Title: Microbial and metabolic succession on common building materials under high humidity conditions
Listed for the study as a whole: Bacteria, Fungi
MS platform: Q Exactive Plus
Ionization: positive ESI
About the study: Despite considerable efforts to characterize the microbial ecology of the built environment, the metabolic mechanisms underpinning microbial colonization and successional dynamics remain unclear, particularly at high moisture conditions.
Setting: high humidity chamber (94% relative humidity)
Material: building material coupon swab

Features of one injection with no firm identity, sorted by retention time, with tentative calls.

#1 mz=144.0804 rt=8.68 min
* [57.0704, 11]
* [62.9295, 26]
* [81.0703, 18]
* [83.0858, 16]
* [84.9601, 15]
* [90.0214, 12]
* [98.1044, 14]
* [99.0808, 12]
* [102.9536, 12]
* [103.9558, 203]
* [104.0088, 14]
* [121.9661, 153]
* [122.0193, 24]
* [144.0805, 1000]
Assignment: Likely inorganic or metal-containing ion.

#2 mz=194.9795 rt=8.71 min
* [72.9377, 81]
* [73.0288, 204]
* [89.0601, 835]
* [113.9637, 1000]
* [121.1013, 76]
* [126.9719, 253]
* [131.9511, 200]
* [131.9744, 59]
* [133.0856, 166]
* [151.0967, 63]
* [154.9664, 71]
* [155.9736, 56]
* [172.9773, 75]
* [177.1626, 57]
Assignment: Probably not a sample metabolite as such: iron adduct ion, FeC7H9NS+.

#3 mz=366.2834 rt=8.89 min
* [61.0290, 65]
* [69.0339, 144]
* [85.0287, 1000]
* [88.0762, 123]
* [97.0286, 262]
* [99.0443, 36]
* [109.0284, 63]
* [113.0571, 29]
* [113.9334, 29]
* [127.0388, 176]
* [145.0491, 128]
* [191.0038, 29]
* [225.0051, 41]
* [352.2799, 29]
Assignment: Likely Lauryl glucoside, CCCCCCCCCCCCOC1OC(CO)C(O)C(O)C1O or a close isomer (C18H36O6, [M+NH4]+). Likely class: Fatty Acyls.
Assigned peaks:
61.0290 C2H5O2+
69.0339 C4H5O+
85.0287 C4H5O2+
97.0286 C5H5O2+
109.0284 C6H5O2+
127.0388 C6H7O3+
145.0491 C6H9O4+
Chance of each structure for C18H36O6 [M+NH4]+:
Lauryl glucoside, CCCCCCCCCCCCOC1OC(CO)C(O)C(O)C1O 0.75
none of these 0.25

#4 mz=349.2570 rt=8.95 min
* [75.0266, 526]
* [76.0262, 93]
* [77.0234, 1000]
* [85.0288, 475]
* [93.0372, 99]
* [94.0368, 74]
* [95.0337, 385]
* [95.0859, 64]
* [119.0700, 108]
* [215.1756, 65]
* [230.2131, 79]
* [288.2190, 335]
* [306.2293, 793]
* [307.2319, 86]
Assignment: Best ion formula, uncertain: C18H37O6+.
Assigned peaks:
77.0234 C2H5O3+
85.0288 C4H5O2+
95.0337 C2H7O4+
95.0859 C7H11+
119.0700 C5H11O3+
Chance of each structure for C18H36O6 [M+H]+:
Lauryl glucoside, CCCCCCCCCCCCOC1OC(CO)C(O)C(O)C1O 0.44
none of these 0.56

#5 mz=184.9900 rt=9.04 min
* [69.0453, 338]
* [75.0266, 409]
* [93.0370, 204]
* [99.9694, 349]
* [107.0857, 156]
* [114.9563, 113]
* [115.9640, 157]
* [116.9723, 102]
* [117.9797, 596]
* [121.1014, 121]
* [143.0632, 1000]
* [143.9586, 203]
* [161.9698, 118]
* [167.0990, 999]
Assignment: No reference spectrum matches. Formula: undetermined.

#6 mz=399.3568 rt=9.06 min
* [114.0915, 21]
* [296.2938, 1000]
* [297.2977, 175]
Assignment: Likely pendecamaine, CCCCCCCCCCCCCCCC(=O)NCCC[N+](C)(C)CC(=O)[O-] or a close isomer (C23H46N2O3, [M+H]+). Likely class: Carboxylic acids and derivatives.
Assigned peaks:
296.2938 C19H38NO+ loss of C4H9NO2
Chance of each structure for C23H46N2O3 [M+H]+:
pendecamaine, CCCCCCCCCCCCCCCC(=O)NCCC[N+](C)(C)CC(=O)[O-] 0.77
none of these 0.23

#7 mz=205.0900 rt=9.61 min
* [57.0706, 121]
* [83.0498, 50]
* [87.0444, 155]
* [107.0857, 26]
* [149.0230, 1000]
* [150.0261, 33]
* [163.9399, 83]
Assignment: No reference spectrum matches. Formula: undetermined. By mass alone: 87.0444 C4H7O2+, 57.0706 C4H9+.

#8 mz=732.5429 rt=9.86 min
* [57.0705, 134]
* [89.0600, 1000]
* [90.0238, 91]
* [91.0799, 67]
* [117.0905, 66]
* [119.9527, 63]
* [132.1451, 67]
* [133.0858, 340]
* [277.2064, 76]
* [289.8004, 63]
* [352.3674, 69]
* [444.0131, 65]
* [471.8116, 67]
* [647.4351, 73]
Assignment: Ion C36H78NO13+, likely [M+NH4]+ of C36H74O13; structure open.
Assigned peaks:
57.0705 C4H9+
89.0600 C4H9O2+
117.0905 C6H13O2+
133.0858 C6H13O3+
Chance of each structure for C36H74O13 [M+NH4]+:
CCCCCCCCCCCCOCCOCCOCCOCCOCCOCCOCCOCCOCCOCCOCCOCCO 0.43
none of these 0.57

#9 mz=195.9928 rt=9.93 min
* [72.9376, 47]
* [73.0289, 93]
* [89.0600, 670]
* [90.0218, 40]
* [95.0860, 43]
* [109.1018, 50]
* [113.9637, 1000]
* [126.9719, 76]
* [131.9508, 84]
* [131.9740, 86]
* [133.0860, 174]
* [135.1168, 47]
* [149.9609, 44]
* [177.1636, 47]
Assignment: Likely inorganic or metal-containing ion.

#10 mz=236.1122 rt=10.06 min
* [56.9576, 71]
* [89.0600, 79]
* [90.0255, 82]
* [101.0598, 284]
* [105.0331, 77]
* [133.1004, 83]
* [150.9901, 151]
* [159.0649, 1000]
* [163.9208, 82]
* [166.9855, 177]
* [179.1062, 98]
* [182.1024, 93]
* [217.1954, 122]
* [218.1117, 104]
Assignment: Ion C9H18NO6+, likely [M+NH4]+ of C9H14O6; structure open. This scan alone may not settle the call.
Assigned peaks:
89.0600 C4H9O2+ loss of C5H9NO4
101.0598 C5H9O2+ loss of C4H9NO4
105.0331 C7H5O+ loss of C2H13NO5
159.0649 C7H11O4+ loss of C2H7NO2
182.1024 C6H16NO5+ loss of C3H2O
Chance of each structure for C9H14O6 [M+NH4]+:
triacetin, CC(=O)OCC(COC(C)=O)OC(C)=O 0.19
1,1-diacetyloxypropan-2-yl acetate, CC(=O)OC(C)C(OC(C)=O)OC(C)=O 0.19
none of these 0.62

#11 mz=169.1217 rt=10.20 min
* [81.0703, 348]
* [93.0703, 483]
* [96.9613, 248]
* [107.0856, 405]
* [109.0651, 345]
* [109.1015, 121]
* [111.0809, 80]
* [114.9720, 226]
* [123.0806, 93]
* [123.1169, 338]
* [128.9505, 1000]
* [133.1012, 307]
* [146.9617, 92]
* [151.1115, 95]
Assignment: Ion C10H17O2+, likely [M+H]+ of C10H16O2; structure open.
Assigned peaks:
81.0703 C6H9+ loss of C4H8O2
93.0703 C7H9+ loss of C3H8O2
107.0856 C8H11+ loss of C2H6O2
109.0651 C7H9O+ loss of C3H8O
109.1015 C8H13+ loss of C2H4O2
111.0809 C7H11O+ loss of C3H6O
123.0806 C8H11O+ loss of C2H6O
123.1169 C9H15+ loss of CH2O2
133.1012 C10H13+ loss of 2 H2O
151.1115 C10H15O+ loss of H2O

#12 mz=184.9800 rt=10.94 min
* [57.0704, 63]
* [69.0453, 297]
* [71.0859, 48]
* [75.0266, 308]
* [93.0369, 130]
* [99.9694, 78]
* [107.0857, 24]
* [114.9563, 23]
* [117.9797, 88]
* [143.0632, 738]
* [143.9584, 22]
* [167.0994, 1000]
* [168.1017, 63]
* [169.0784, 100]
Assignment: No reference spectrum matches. Formula: undetermined.

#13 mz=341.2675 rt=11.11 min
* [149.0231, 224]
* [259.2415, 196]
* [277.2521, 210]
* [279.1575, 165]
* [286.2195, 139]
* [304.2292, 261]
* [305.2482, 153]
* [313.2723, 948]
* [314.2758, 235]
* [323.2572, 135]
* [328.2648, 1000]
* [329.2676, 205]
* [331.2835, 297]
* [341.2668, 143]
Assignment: Ion C20H37O4+, likely [M+H]+ of C20H36O4; structure open.

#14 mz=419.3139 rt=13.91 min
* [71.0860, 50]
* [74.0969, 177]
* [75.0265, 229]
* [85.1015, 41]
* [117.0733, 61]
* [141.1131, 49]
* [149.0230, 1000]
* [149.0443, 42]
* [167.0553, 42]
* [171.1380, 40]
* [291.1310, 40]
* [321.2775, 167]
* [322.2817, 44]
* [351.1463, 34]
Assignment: Ion C26H43O4+, likely [M+H]+ of C26H42O4; structure open. Likely class: Benzene and substituted derivatives.
Assigned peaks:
71.0860 C5H11+
85.1015 C6H13+
149.0230 C8H5O3+
171.1380 C10H19O2+
321.2775 C21H37O2+ loss of C5H6O2

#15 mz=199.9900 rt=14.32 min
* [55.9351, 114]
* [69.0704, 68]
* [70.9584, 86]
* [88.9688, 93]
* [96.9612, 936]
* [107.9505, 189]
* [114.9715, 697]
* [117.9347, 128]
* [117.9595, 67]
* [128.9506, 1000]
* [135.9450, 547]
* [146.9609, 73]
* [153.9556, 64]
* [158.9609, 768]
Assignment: Likely inorganic or metal-containing ion.

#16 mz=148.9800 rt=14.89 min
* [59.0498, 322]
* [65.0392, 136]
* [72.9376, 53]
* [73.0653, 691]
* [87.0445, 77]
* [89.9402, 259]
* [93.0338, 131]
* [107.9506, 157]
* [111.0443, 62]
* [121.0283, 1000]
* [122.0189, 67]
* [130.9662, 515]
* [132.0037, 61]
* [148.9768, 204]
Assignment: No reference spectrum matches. Formula: undetermined.

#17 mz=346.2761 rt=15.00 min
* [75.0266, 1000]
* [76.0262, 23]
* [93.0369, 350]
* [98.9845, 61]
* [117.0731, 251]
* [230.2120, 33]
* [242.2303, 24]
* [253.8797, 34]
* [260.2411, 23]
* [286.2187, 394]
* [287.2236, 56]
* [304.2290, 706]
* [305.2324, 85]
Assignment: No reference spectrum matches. Candidate ion formulas, none certain: C19H40NO2S+, score 0.26. Precursor loses C3H6 to 304.2290.
